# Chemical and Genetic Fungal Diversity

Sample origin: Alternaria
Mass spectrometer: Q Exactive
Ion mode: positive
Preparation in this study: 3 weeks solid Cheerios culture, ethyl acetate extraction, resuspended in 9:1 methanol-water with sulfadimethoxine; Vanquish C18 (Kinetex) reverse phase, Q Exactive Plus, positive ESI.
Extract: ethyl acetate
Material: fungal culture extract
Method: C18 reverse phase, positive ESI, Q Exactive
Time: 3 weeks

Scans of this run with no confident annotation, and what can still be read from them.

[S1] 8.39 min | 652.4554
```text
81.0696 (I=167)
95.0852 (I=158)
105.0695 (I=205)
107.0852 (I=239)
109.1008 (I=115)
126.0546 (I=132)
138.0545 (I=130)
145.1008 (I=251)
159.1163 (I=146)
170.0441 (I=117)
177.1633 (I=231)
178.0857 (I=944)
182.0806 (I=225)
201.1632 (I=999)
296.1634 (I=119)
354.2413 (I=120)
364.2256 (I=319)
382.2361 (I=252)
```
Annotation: Assigned ions: 364.2256 C24H30NO2+, 201.1632 C15H21+, 178.0857 C10H12NO2+. Ion formula probably C40H62NO6+.

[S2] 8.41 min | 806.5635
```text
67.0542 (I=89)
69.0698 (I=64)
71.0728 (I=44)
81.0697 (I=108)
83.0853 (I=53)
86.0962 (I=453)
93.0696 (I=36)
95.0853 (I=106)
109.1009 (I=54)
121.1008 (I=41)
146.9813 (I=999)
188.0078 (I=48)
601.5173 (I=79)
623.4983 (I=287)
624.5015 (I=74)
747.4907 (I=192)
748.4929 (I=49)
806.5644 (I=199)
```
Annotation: C44H82NNaO8P+; most likely C44H82NO8P as [M+Na]+. No structure assigned. Class: Glycerophospholipids.

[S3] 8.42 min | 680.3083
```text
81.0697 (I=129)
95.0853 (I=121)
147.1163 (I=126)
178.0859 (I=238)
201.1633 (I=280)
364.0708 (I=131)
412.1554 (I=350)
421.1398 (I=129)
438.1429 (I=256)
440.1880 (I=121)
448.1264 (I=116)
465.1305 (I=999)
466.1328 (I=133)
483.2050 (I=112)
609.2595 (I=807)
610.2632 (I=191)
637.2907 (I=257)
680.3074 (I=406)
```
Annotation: Small ions: 147.1163 C11H15+, 95.0853 C7H11+, 81.0697 C6H9+.

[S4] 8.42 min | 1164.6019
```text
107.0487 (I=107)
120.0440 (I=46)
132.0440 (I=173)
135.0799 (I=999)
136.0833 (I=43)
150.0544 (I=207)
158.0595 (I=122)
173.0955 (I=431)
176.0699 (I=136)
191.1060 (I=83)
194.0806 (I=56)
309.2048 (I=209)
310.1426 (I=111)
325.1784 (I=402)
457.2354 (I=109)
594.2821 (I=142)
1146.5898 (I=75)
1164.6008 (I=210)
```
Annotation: Small ions: 135.0799 C9H11O+, 107.0487 C7H7O+.

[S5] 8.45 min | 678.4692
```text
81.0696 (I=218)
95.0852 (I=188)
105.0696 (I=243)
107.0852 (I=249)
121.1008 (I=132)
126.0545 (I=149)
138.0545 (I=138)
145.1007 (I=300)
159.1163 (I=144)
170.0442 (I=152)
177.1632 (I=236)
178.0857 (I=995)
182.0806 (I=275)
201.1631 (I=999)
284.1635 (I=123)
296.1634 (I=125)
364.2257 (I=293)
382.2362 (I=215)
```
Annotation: Candidate ion formulas, none certain: C42H64NO6+, score 0.11. Small ions: 145.1007 C11H13+, 107.0852 C8H11+, 105.0696 C8H9+, 95.0852 C7H11+, 81.0696 C6H9+.

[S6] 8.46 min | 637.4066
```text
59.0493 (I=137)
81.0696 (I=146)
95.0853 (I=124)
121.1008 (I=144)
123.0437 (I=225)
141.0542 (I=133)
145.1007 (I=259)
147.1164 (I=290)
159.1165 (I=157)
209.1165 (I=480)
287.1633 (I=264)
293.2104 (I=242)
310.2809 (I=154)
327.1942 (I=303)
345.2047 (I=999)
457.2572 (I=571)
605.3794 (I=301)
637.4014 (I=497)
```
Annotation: Candidate ion formulas, none certain: C39H57O7+, score 0.80; C37H58NaO7+, score 0.08. Top candidate: [M+H]+ of C39H56O7. Under C39H57O7+: assigned ions: 457.2572 C27H37O6+, 345.2047 C21H29O4+, 327.1942 C21H27O3+, 287.1633 C18H23O3+, 209.1165 C12H17O3+, 147.1164 C11H15+. Neutral losses: CH4O to 605.3794.

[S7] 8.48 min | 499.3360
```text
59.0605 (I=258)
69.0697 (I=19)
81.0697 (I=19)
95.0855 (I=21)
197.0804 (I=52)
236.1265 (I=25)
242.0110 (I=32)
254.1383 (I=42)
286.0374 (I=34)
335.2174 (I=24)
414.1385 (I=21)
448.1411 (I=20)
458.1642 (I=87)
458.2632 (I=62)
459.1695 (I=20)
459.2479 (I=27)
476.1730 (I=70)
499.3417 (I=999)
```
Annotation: Small ions: 95.0855 C7H11+, 81.0697 C6H9+, 69.0697 C5H9+, 59.0605 C2H7N2+.

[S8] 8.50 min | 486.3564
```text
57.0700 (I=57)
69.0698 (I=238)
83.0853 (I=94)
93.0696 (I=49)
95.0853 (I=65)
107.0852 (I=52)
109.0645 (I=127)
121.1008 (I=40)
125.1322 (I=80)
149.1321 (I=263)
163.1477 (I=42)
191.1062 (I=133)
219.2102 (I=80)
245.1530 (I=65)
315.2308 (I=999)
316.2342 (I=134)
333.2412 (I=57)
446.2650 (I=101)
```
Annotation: Ion formula probably C30H48NO4+. Another ion of the same compound would help confirm this.

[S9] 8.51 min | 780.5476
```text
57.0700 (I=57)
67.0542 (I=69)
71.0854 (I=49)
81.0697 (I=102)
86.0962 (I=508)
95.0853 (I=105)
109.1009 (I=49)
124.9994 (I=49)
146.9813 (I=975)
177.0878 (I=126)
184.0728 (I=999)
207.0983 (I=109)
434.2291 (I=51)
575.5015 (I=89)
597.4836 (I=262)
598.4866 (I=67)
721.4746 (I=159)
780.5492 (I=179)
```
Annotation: Tentatively the lipid PC 36:5 (C44H78NO8P, [M+H]+).

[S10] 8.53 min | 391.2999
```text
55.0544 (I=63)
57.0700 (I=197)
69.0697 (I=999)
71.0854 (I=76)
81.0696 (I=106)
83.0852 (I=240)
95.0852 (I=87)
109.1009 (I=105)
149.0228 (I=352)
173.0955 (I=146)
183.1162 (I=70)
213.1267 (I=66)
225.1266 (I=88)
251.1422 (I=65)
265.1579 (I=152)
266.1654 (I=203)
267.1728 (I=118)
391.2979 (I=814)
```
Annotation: Small ions: 109.1009 C8H13+, 83.0852 C6H11+, 81.0696 C6H9+, 69.0697 C5H9+, 57.0700 C4H9+.

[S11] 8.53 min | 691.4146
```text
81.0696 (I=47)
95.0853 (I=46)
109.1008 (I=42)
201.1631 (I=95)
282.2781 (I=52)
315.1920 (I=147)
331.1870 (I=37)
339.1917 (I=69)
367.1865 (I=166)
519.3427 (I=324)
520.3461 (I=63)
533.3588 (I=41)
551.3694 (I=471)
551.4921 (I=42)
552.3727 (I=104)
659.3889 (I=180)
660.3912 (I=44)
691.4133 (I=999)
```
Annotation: Neutral losses: CH4O to 659.3889. Small ions: 109.1008 C8H13+, 95.0853 C7H11+, 81.0696 C6H9+.

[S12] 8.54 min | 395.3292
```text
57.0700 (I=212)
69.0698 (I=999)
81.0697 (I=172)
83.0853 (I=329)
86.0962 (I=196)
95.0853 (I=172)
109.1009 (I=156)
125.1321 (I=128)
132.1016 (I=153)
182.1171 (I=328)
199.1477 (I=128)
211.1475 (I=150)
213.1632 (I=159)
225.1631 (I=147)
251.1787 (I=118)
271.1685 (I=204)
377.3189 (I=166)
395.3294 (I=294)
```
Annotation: Neutral losses: H2O to 377.3189. Small ions: 95.0853 C7H11+, 86.0962 C5H12N+, 83.0853 C6H11+, 69.0698 C5H9+, 57.0700 C4H9+. Possible markers: 86.0962 (leucine or isoleucine immonium).

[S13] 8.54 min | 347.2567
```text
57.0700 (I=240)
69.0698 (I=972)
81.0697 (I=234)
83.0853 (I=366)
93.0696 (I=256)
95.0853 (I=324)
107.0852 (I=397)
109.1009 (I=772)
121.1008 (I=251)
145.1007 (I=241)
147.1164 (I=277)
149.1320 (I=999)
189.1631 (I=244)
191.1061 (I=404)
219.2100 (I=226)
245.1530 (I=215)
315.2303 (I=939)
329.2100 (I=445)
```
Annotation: Fragment formulas: 315.2303 C21H31O2+, 149.1320 C11H17+, 109.1009 C8H13+, 69.0698 C5H9+. C22H35O3+; most likely C22H34O3 as [M+H]+. No structure assigned.
Possible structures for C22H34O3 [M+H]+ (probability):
- 43% Volemolide, COC12CCC3(C)C(CCC3C(C)C=CC(C)C(C)C)C1=CC(=O)O2
- 6% COC(=O)C1=CC(=O)CCC2(C)C1CCC2C(C)C=CC(C)C(C)C
- 4% Demethylincisterol A5, CC(=CC(C)C1CCC2C3=CC(=O)OC3(O)CCC21C)C(C)C(C)C
- 47% not listed

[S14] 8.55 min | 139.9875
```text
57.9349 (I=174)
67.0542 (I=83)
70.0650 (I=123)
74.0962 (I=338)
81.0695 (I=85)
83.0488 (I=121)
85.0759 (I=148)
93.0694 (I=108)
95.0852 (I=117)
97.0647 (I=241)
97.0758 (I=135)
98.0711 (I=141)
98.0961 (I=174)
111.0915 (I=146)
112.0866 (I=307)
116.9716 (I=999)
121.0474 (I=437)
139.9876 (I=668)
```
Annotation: Unknown.

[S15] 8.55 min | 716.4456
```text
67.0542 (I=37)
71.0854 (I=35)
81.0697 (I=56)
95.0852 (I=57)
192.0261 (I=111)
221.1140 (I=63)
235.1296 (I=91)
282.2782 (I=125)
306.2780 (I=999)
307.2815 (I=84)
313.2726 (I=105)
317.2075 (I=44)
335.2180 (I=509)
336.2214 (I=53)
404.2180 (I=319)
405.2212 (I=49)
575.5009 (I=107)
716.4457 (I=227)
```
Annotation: Small ions: 95.0852 C7H11+, 81.0697 C6H9+.

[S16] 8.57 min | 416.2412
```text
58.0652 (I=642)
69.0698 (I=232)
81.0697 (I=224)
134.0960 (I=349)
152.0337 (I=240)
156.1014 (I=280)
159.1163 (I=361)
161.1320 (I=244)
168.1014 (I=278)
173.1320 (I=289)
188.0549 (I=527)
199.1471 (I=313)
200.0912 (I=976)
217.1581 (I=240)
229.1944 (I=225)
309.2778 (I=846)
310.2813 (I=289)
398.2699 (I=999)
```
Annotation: Main product ions: 200.0912 C9H14NO4+, 199.1471 C15H19+, 188.0549 C7H10NO5+, 159.1163 C12H15+, 134.0960 C9H12N+, 58.0652 C3H8N+. C24H34NO5+; most likely C24H33NO5 as [M+H]+. No structure assigned.

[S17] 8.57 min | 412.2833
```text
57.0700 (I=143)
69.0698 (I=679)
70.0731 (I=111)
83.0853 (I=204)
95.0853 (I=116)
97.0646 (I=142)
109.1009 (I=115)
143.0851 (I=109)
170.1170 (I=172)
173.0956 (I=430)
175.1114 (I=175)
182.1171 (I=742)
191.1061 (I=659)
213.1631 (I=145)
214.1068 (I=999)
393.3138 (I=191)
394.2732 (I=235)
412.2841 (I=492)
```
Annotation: Main product ions: 182.1171 C10H16NO2+, 69.0698 C5H9+. C26H38NO3+; most likely C26H37NO3 as [M+H]+. No structure assigned.

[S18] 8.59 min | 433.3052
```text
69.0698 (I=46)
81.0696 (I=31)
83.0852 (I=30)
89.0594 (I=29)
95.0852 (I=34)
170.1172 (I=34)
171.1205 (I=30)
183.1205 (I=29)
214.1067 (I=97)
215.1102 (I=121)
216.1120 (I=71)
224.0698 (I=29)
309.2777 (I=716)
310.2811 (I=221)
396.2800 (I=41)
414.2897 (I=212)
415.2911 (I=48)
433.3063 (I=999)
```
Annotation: Ion formula probably C25H41N2O4+. Another ion of the same compound would help confirm this.

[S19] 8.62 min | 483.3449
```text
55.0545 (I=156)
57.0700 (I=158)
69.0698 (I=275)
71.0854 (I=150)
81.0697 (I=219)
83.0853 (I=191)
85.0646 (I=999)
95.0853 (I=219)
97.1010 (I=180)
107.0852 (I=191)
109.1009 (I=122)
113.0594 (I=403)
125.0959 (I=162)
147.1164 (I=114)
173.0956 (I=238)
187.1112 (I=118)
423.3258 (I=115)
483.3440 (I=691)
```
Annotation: Ion formula probably C29H48NaO4+. Another ion of the same compound would help confirm this.

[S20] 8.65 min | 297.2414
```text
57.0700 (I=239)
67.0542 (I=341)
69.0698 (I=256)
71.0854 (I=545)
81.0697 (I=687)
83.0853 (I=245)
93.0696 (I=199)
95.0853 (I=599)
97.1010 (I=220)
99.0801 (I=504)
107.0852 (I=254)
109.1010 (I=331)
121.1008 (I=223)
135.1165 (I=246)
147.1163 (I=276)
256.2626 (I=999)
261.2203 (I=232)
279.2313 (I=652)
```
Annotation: The ion is C18H33O3+.

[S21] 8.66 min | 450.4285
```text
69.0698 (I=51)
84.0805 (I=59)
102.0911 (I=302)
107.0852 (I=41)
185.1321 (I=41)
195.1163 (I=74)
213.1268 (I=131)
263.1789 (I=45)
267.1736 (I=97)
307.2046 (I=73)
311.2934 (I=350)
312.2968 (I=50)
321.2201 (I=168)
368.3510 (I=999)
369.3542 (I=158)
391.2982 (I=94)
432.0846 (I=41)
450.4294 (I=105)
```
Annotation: Ion formula probably C29H56NO2+. A better scan would help confirm this.

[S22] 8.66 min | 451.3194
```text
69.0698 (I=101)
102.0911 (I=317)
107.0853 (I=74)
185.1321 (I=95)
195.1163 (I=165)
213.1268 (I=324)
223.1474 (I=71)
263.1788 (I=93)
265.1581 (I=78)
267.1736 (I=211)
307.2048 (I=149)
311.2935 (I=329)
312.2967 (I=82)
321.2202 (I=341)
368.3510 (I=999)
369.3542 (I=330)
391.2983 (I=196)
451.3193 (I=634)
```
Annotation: Fragment formulas: 321.2202 C23H29O+, 213.1268 C15H17O+. Ion formula probably C30H43O3+.

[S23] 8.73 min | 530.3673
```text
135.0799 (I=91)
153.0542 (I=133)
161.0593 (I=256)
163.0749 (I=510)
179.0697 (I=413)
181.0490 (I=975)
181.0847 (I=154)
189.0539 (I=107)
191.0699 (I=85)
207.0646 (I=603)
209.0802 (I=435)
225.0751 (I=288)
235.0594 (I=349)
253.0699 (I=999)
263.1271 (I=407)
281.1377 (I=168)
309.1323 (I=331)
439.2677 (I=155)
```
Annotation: C28H52NO8+; most likely C28H48O8 as [M+NH4]+. No structure assigned.

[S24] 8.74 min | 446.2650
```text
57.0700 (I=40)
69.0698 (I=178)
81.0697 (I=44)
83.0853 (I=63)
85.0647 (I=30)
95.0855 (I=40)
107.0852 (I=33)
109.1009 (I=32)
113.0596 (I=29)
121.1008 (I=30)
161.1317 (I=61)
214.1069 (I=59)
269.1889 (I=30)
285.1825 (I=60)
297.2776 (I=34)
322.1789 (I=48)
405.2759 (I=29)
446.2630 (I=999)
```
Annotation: C27H37NNaO3+; most likely C27H37NO3 as [M+Na]+. No structure assigned. Another ion of the same compound would help confirm this.

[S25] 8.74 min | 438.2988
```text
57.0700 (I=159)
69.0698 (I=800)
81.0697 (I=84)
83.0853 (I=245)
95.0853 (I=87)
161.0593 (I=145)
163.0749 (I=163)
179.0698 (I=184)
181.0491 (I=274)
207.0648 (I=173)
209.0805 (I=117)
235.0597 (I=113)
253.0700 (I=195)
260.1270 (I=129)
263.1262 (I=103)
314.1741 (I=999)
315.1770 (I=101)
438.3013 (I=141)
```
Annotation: C28H40NO3+; most likely C28H39NO3 as [M+H]+. No structure assigned. A better scan would help confirm this.
